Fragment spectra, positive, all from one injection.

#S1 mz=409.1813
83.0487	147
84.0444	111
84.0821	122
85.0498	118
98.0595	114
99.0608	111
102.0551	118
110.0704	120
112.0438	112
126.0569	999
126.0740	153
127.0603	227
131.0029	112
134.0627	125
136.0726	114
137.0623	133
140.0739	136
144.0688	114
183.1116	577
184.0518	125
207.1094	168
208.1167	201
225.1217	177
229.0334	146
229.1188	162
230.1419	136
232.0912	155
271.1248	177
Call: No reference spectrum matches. Formula: undetermined. Mass differences fit C6H12O6 to 229.1188. By mass alone: 102.0551 C4H8NO2+, 84.0444 C4H6NO+. RT 2.2 min.

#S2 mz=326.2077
86.0956	130	C5H12N+
98.0545	126
110.0734	111
112.0396	114	C5H6NO2+
116.0706	862	C5H10NO2+
118.0628	105
120.0801	114	C8H10N+
133.0839	147
152.0897	116
154.1017	124
162.0967	109
164.9851	103
170.0148	103
183.1475	164	C10H19N2O+
190.0795	124
192.1048	105
195.1142	170
213.1230	999	C10H17N2O3+
214.1293	130
230.0906	143
231.0958	109
235.1204	122
236.0816	107
239.0998	118
248.9308	105
255.1511	143
277.1344	122
307.0881	111
Call: Ion formula probably C16H28N3O4+. Estimated probability 0.58. RT 2.5 min.
Candidates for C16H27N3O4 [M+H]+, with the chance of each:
Ile-Pro-Pro, CCC(C)C(N)C(=O)N1CCCC1C(=O)N1CCCC1C(=O)O (0.33)
Leu-Pro-Pro, CC(C)CC(N)C(=O)N1CCCC1C(=O)N1CCCC1C(=O)O (0.13)
other (0.54)

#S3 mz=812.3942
213.1160	35
216.1390	40	C14H18NO+
230.1085	63
244.1264	35
254.1485	58
263.1768	34
299.7400	39
360.1918	150
361.1950	65
372.6983	40
424.2910	43
440.2437	68
447.2253	36
452.2815	44
452.3157	38
467.1550	37
523.9208	36
534.2410	36
578.2541	52
649.3339	62
650.3338	53
691.3463	82
692.3358	81
692.3958	36
699.3212	89
700.3322	39
790.3952	58
812.3925	999	precursor
Call: Ion formula probably C41H55N7NaO9+. This ion alone may not settle the call. Estimated probability 0.66. RT 4.2 min.

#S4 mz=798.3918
116.0722	116
120.0824	108
136.0750	65	C8H10NO+
183.0177	66
230.1161	83	C14H16NO2+
233.1281	434	C13H17N2O2+
234.1298	90
244.1272	79	C10H18N3O4+
261.1220	350	C14H17N2O3+
275.1740	151	C16H23N2O2+
279.1334	74	C14H19N2O4+
282.1310	90
284.1278	65	C17H18NO3+
303.1696	130	C17H23N2O3+
339.1665	88
359.1965	205
360.1988	78
376.1864	999
377.1905	212
395.0017	70
395.2151	68
405.1953	70
489.2661	92
521.2821	129
536.2991	86
636.3393	84
678.3464	97
762.3691	77	C40H52N5O10+ (2 H2O lost)
Call: Ion C40H56N5O12+, likely [M+H]+ of C40H55N5O12; structure open. Estimated probability 0.80. RT 4.4 min.
Candidates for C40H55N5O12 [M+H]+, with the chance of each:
CC(C)CC(NC(=O)C(Cc1ccccc1)NCC(=O)C(O)C(O)C(O)CO)C(=O)N1CCCC1C(=O)NC(Cc1ccc(O)cc1)C(=O)N1CCCC1C(=O)O (in silico) (0.11)
other (0.89)

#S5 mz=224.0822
98.9714	63
102.0365	72
107.0505	57
108.8578	54
120.0410	109
125.0382	74
126.0294	75
128.0527	92
135.0843	80
136.0796	96
146.0609	70	C9H8NO+ (C4H2N2 lost)
152.0487	161	C11H6N+ (C2H4N2O lost)
153.0525	155
154.0746	93
163.0423	86
168.0609	71
170.0676	86
171.0577	159
179.0612	999	C12H7N2+ (CH3NO lost)
180.0664	115
181.0746	117	C12H9N2+ (HNCO lost)
182.0786	74
197.0724	65
197.0908	95
207.0567	72
207.0913	68
212.0902	86
213.0583	80
Call: Tentatively phenazine-1-carboxamide, NC(=O)c1cccc2nc3ccccc3nc12 or a related isomer (C13H9N3O, [M+H]+). Likely class: Diazanaphthalenes. Estimated probability 0.58. RT 4.4 min.
Candidates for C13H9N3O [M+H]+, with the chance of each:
phenazine-1-carboxamide, NC(=O)c1cccc2nc3ccccc3nc12 (0.43)
other (0.57)

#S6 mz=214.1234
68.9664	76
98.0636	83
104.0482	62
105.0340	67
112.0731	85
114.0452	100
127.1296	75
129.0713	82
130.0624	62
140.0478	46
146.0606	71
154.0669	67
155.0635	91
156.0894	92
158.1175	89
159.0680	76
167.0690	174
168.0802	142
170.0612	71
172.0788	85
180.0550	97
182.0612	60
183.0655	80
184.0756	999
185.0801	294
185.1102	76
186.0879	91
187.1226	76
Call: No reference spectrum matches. Tentative formulas, best first: C14H16NO+ (score 0.65, explains 28%). Top candidate: [M+H]+ of C14H15NO. Under C14H16NO+: fragments: 184.0756 C12H10NO+, 168.0802 C12H10N+, 146.0606 C9H8NO+, 140.0478 C10H6N+, 105.0340 C7H5O+, 104.0482 C7H6N+. Mass differences fit C2H6O to 168.0802. RT 4.5 min.

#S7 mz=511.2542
84.0424	75
86.0959	61	C5H12N+
109.9950	76
130.0635	97	C9H8N+
131.0799	62	C5H11N2O2+
135.0284	65
153.1281	63	C10H17O+
165.0307	62
173.0527	73
193.0891	70
201.1097	67
227.0335	68
227.1176	999	C14H15N2O+
228.1220	262
229.1489	97
255.1110	628	C15H15N2O2+
256.1126	141
264.1190	75	C9H18N3O6+
282.9085	65
283.1095	232
293.1135	68	C14H17N2O5+
311.1451	69
332.1016	63
333.1094	72
345.9514	64
380.2150	70	C19H30N3O5+
387.0209	83
407.1788	81
Call: Ion C27H35N4O6+, likely [M+H]+ of C27H34N4O6; structure open. A better scan would help confirm this. Estimated probability 0.89. RT 4.7 min.

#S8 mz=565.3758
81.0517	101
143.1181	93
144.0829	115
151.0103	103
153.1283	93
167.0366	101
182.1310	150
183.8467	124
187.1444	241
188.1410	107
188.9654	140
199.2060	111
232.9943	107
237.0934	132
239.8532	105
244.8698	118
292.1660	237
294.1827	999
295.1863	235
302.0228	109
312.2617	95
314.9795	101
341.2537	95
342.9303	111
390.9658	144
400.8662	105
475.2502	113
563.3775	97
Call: Ion formula probably C36H50N2NaO2+. This ion alone may not settle the call. RT 6.3 min.

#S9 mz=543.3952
97.1033	39
98.9752	61
129.1029	39
193.2413	40
251.0078	55
251.8242	58
270.0645	36
270.1838	404	C18H24NO+
271.1880	220
272.0643	50
272.2000	999	C18H26NO+
273.1080	38
273.2035	120
286.9354	40
295.0194	53
298.1519	42
302.8592	45
318.9467	49
322.9604	49
346.0331	36
350.1053	43
350.3918	40
373.0551	37
373.8849	44
376.2372	37
407.1632	56
451.1643	36
453.1299	35
Call: Ion formula probably C36H51N2O2+. A better scan would help confirm this. Estimated probability 0.81. RT 6.3 min.

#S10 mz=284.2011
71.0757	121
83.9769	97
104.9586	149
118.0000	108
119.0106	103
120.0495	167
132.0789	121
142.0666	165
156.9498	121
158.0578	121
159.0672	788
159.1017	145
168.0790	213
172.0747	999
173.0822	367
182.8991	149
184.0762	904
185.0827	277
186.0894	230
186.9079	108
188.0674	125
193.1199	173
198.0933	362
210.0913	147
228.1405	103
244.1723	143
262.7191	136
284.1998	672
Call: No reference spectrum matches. Tentative formulas, best first: C19H26NO+ (score 0.90, explains 49%). Top candidate: [M+H]+ of C19H25NO. Under C19H26NO+: main product ions: 186.0894 C12H12NO+, 184.0762 C12H10NO+, 172.0747 C11H10NO+, 168.0790 C12H10N+. RT 6.6 min.

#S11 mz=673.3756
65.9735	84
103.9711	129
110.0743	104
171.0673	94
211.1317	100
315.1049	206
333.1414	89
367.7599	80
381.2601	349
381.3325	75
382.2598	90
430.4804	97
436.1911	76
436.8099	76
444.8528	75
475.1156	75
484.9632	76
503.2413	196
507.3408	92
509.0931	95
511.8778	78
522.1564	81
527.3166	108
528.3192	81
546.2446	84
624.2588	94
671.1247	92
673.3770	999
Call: Ion formula probably C32H58NaO13+. RT 6.9 min.

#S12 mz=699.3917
122.9749	34
129.0985	34
147.0643	33	C6H11O4+
178.0574	29
206.8708	32
211.1315	82
212.1324	27
292.1245	30
305.0984	30
313.0104	35
315.1043	244
315.2336	29
320.3615	28
331.4034	30
357.1802	41
358.1867	29
373.1324	35	C13H25O12+
407.2769	212
407.3222	32
408.2819	67
413.2714	30	C19H41O9+
503.2407	159	C22H40NaO11+
504.2614	55
505.2658	30	C24H41O11+
553.3320	96	C28H50NaO9+
554.3336	79
555.3461	29	C28H52NaO9+
699.3918	999	precursor
Call: Ion C34H60NaO13+, likely [M+Na]+ of C34H60O13; structure open. Likely class: Fatty Acyls. A better scan would help confirm this. Estimated probability 0.91. RT 7.3 min.
Candidates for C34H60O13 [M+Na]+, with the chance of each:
CCCCCCCC=CC(CC(=O)O)OC(=O)CC(CCCCCCC)OC1OC(C)C(O)C(O)C1OC1OC(C)C(O)C(O)C1O (in silico) (0.11)
other (0.89)

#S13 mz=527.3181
97.0680	30
109.9033	28
131.0777	28
140.0760	28
154.1335	36
159.0188	34
169.0475	125
173.1287	31
185.0155	41
187.0564	52	C6H12NaO5+
188.0591	29
193.9881	29
211.0343	30
211.1298	576	C10H20NaO3+
229.1424	31	C12H21O4+
245.9720	28
253.1508	31
254.2052	29
255.8624	30
269.1831	28
281.2460	33
311.0892	28
357.1895	429
358.1858	49
381.2608	616	C20H38NaO5+
382.2664	121
412.2007	29
527.3176	999	precursor
Call: [M+Na]+ of C26H48O9; probably Rha-C10-C10, CCCCCCCC(CC(=O)O)OC(=O)CC(CCCCCCC)OC1OC(C)C(O)C(O)C1O or a near isomer. Likely class: Fatty Acyls. Estimated probability 0.78. RT 7.4 min.
Candidates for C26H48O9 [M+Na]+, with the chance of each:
Rha-C10-C10, CCCCCCCC(CC(=O)O)OC(=O)CC(CCCCCCC)OC1OC(C)C(O)C(O)C1O (0.78)
other (0.22)

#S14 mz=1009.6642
95.0885	84
111.0415	164
111.1136	83
135.0635	94	C5H11O4+
135.1152	140	C10H15+
141.1371	90
153.1281	266	C10H17O+
171.1390	503
172.1361	102
173.1448	87
181.1641	94
189.1480	669	C10H21O3+
190.1522	141
199.0604	83	C9H11O5+
239.0861	147	C19H11+
257.1017	210	C12H17O6+
263.2159	98
284.1579	95
293.1246	262	C12H21O8+
293.1683	92
294.1236	174
340.1460	105
342.2799	80
359.2764	999	C20H39O5+
360.2827	248
360.3606	83
639.2345	85
702.2128	83
Call: Ion formula probably C52H97O18+. A better scan would help confirm this. Estimated probability 0.70. RT 7.5 min.
Candidates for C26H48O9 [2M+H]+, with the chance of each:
Rha-C10-C10, CCCCCCCC(CC(=O)O)OC(=O)CC(CCCCCCC)OC1OC(C)C(O)C(O)C1O (0.30)
other (0.70)

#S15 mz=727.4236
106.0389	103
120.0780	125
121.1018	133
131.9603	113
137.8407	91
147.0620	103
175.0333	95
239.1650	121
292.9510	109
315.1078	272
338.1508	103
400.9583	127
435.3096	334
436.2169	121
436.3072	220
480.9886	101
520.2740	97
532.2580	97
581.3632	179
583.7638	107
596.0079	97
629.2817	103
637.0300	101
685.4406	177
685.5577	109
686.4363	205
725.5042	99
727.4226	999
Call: Ion formula probably C36H64NaO13+. A better scan would help confirm this. RT 8.0 min.

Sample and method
Species named by the depositors: Homo sapiens
Acquired on: maXis
Preparation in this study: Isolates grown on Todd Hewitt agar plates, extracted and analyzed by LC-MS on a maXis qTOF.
Sample: material: clinical isolate from cystic fibrosis patient; medium: Todd Hewitt agar
Project: CF Strains Todd Hewitt Agar
Tags: Cystic fibrosis, bacterial isolates
Accession: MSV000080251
